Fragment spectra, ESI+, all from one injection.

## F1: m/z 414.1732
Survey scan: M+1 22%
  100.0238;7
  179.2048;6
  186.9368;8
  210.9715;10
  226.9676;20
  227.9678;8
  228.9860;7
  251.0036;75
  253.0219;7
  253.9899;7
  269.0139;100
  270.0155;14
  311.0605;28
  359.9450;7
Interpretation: Reads as iron adduct ion (FeC16H38O6S+). (p = 0.77). RT = 45.3 min Energy setting: 30.

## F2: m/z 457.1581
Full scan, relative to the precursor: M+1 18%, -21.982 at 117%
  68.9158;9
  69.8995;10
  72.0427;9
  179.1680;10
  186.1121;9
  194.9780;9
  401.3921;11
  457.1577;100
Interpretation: Composition C21H26N2NaO8+; not identified further. Another ion of the same compound would help confirm this. RT = 45.4 min Energy setting: 30.

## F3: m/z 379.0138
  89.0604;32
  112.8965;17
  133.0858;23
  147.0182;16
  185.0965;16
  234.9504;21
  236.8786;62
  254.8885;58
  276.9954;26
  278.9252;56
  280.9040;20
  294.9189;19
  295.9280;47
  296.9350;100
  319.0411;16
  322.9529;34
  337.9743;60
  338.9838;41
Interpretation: Likely inorganic or metal-containing ion. (p = 0.80). RT = 45.4 min Energy setting: 30.

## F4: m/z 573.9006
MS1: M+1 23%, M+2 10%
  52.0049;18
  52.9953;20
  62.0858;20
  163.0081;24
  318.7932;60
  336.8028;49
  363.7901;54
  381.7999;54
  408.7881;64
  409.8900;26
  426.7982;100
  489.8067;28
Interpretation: Likely inorganic or metal-containing ion. (p = 0.80). RT = 45.3 min Energy setting: 30.

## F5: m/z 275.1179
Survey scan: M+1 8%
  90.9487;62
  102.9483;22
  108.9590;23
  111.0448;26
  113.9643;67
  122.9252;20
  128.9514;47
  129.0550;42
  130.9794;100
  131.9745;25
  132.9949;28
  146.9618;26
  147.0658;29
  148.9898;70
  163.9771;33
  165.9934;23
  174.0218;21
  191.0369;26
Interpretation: Reads as iron adduct ion (FeC11H25NO3+). (p = 0.91). RT = 45.2 min Energy setting: 30.

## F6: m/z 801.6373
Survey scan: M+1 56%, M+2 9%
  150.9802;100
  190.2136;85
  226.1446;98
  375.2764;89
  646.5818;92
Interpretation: Best ion formula, uncertain: C48H90KO6+. RT = 45.2 min Energy setting: 30.
Annotated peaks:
- 150.9802 C5H4KO3+
- 375.2764 C20H39O6+
- 646.5818 C44H79K+•

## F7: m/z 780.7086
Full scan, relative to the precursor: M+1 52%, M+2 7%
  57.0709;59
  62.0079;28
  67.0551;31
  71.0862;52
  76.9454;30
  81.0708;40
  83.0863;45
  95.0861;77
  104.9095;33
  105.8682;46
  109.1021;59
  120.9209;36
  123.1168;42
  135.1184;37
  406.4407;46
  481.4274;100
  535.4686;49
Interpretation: Best ion formula, uncertain: C48H94NO6+. RT = 45.2 min Energy setting: 30.
Annotated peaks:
- 57.0709 C4H9+
- 67.0551 C5H7+
- 71.0862 C5H11+
- 81.0708 C6H9+
- 83.0863 C6H11+
- 95.0861 C7H11+
- 109.1021 C8H13+
- 123.1168 C9H15+
- 481.4274 C30H57O4+

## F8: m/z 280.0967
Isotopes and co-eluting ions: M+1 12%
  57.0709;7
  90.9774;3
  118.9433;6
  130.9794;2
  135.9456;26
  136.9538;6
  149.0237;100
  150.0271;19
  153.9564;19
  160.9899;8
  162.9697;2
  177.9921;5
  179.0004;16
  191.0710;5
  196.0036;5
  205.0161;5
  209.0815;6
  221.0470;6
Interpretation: Candidate ion formulas, none certain: C17H14NO3+, score 0.20. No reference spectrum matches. RT = 45.2 min Energy setting: 30.

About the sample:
Source given for the study: Reticulitermes speratus
MS platform: Q Exactive
Sample: isolate: SMC_MT552; tissue: Soldier midgut content; organism: Reticulitermes speratus
